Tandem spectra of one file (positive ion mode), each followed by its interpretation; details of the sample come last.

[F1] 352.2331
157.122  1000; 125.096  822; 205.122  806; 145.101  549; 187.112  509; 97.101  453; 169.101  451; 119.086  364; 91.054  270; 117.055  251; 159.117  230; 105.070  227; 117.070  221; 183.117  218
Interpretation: C16H34NO7+; most likely C16H30O7 as [M+NH4]+. No structure assigned. A better scan would help confirm this. Observed at 549 s.

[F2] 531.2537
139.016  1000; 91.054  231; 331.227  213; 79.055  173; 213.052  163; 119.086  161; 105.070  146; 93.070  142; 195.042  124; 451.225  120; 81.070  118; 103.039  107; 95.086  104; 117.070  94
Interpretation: Small ions: 119.086 C9H11+, 91.054 C7H7+, 79.055 C6H7+. Formula: undetermined. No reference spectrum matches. Observed at 551 s.

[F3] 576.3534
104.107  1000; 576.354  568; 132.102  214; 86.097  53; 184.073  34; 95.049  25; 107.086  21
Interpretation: Small ions: 132.102 C6H14NO2+, 104.107 C5H14NO+, 86.097 C5H12N+. Ranked ion formulas (unconfirmed): C32H50NO8+ 0.87. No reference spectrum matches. Observed at 534 s.

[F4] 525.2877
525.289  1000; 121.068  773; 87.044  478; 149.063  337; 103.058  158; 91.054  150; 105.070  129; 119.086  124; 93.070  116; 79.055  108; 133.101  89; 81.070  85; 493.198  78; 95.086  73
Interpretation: Small ions: 105.070 C8H9+, 91.054 C7H7+, 87.044 C4H7O2+. Ranked ion formulas (unconfirmed): C28H45O7S+ 0.33. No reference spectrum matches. Observed at 554 s.

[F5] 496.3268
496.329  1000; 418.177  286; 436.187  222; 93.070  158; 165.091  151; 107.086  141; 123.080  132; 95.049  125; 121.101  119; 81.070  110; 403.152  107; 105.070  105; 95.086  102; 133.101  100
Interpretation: Composition C27H46NO7+; not identified further. Observed at 552 s.

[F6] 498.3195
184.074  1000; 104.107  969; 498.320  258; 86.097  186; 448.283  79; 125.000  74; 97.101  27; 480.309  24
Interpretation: A weak lead: LPC 15:0;O, C23H48NO8P, [M+H]+. Observed at 555 s.

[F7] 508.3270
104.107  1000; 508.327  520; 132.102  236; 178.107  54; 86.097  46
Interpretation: Likely CCC=CCC=CCC=CCC=CCC=CCC(=O)OCC(O)COC(OCC[N+](C)(C)C)C(=O)[O-] or a close isomer (C28H45NO7, [M+H]+). Observed at 544 s.
Chance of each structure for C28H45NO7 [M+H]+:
  CCC=CCC=CCC=CCC=CCC=CCC(=O)OCC(O)COC(OCC[N+](C)(C)C)C(=O)[O-] 71%
  something else 29%

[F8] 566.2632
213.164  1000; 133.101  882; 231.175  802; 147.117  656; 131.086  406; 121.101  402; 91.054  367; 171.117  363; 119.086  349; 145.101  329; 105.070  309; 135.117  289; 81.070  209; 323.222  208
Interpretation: A weak lead: SQMG 16:4, C25H40O11S, [M+NH4]+. Observed at 537 s.

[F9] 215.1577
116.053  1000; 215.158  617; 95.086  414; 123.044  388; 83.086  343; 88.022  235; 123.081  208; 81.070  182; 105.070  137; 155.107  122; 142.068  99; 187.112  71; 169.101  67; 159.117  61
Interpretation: C11H23N2S+; most likely C11H22N2S as [M+H]+. No structure assigned. Observed at 552 s.
Chance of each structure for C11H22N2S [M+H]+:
  3-cyclohexyl-1,1-diethylthiourea, CCN(CC)C(=S)NC1CCCCC1 10%
  something else 90%

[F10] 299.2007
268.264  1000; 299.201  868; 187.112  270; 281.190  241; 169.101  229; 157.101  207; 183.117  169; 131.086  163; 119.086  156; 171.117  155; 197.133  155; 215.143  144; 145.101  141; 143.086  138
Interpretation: Mass differences fit H2O to 281.190. Composition C20H27O2+; not identified further. Observed at 551 s.

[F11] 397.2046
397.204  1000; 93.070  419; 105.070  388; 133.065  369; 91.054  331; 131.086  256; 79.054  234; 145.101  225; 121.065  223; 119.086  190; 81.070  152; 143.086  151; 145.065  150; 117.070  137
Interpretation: Small ions: 105.070 C8H9+, 93.070 C7H9+, 91.054 C7H7+. Ranked ion formulas (unconfirmed): C21H33O5S+ 0.74; C24H30ClN2O+ 0.16. If right, neutral C21H32O5S, [M+H]+. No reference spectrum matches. Observed at 535 s.

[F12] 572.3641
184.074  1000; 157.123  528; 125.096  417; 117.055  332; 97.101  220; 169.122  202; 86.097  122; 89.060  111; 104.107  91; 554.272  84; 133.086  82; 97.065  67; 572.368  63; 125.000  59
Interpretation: Small ions: 157.123 C9H17O2+, 125.096 C8H13O+, 117.055 C5H9O3+. Formula: undetermined. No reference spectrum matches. Observed at 544 s.

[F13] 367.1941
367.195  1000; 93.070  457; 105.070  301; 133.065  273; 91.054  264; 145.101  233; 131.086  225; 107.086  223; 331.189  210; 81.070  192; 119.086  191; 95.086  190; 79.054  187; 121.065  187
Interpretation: Small ions: 105.070 C8H9+, 93.070 C7H9+, 91.054 C7H7+. Ranked ion formulas (unconfirmed): C20H31O4S+ 0.76; C23H28ClN2+ 0.17. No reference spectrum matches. Observed at 541 s.

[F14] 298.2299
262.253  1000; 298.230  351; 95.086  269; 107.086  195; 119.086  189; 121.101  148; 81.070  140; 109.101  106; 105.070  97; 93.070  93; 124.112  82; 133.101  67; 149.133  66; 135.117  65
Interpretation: Mass differences fit HCl to 262.253. C18H33ClN+; most likely C18H32ClN as [M+H]+. No structure assigned. Observed at 535 s.

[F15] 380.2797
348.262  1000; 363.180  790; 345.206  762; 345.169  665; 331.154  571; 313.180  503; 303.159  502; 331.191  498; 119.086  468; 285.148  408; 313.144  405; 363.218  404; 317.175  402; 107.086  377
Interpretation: Small ions: 119.086 C9H11+, 107.086 C8H11+. Formula: undetermined. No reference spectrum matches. Observed at 551 s.

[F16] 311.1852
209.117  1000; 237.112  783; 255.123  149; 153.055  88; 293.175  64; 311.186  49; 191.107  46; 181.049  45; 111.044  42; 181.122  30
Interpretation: Mass differences fit C4H8 to 255.123. C17H27O5+; most likely C17H26O5 as [M+H]+. No structure assigned. Observed at 548 s.

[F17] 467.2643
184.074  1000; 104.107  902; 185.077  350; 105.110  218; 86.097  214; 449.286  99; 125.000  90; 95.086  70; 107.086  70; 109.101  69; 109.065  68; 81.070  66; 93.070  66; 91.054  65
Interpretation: Small ions: 104.107 C5H14NO+, 95.086 C7H11+, 86.097 C5H12N+. Formula: undetermined. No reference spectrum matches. Observed at 541 s.

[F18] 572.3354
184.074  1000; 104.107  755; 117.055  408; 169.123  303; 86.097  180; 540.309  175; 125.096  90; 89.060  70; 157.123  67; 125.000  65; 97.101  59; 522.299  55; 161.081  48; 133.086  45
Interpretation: Mass differences fit CH4O to 540.309. Tentative composition C29H51NO8P+. Observed at 557 s.

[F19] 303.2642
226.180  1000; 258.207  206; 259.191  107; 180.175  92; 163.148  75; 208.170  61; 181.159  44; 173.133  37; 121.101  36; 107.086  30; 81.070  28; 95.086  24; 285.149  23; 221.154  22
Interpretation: Mass differences fit C2H7N to 258.207. Tentative composition C16H35N2O3+. Observed at 539 s.

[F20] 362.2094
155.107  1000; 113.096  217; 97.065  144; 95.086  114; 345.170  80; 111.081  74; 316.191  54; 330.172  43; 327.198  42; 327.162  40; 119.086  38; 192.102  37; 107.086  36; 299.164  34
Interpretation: Small ions: 155.107 C9H15O2+, 113.096 C7H13O+, 97.065 C6H9O+. Ranked ion formulas (unconfirmed): C17H33NO5P+ 0.41. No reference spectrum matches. Observed at 547 s.

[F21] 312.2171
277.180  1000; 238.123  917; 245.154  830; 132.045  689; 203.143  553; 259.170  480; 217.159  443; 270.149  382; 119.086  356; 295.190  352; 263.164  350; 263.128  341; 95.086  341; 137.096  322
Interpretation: Mass differences fit NH3 to 295.190, H2O + NH3 to 277.180. Tentative composition C17H30NO4+. Observed at 542 s.

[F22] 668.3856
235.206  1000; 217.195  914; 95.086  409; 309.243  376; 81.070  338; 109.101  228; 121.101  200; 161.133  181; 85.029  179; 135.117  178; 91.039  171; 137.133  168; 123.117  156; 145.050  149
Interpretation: Tentative composition C31H58NO14+. Observed at 556 s.

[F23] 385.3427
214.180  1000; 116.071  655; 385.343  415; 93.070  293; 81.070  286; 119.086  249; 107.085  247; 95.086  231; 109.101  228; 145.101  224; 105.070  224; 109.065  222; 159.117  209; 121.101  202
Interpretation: C22H45N2O3+; most likely C22H44N2O3 as [M+H]+. No structure assigned. A better scan would help confirm this. Observed at 543 s.

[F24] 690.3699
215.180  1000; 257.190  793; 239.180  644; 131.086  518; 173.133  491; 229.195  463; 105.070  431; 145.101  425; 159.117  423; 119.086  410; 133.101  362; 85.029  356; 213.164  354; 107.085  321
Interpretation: Tentative composition C33H56NO14+. Observed at 547 s.

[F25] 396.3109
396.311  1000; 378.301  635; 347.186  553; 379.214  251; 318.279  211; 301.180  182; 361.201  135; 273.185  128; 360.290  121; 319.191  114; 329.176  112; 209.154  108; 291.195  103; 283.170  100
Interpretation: Mass differences fit H2O to 378.301, 2 H2O to 360.290. Composition C23H42NO4+; not identified further. A better scan would help confirm this. Observed at 553 s.

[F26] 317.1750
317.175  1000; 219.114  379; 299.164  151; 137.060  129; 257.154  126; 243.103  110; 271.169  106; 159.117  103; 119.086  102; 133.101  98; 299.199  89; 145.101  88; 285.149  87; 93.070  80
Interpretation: Mass differences fit H2O to 299.164, CH4O to 285.149, CH2O2 to 271.169, C2H4O2 to 257.154. Composition C19H25O4+; not identified further. Observed at 542 s.

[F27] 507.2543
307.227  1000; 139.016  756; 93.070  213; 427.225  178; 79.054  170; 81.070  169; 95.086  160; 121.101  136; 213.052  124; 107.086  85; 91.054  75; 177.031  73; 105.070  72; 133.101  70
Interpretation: Small ions: 93.070 C7H9+, 81.070 C6H9+, 79.054 C6H7+. Formula: undetermined. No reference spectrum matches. Observed at 535 s.

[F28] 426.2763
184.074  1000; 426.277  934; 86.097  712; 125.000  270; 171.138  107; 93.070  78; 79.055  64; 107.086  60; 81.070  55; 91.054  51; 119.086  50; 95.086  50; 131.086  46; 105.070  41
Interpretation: Tentative composition C23H41NO4P+. Observed at 542 s.

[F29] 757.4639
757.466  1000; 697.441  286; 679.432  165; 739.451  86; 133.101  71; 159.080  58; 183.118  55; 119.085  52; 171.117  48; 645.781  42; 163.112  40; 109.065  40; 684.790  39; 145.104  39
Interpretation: C42H65N2O10+; most likely C42H64N2O10 as [M+H]+. No structure assigned. A better scan would help confirm this. Observed at 534 s.

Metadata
Source given for the study: Ocean Environmental Samples
Mass spectrometer: Q Exactive
Sample: method: Q Exactive
Data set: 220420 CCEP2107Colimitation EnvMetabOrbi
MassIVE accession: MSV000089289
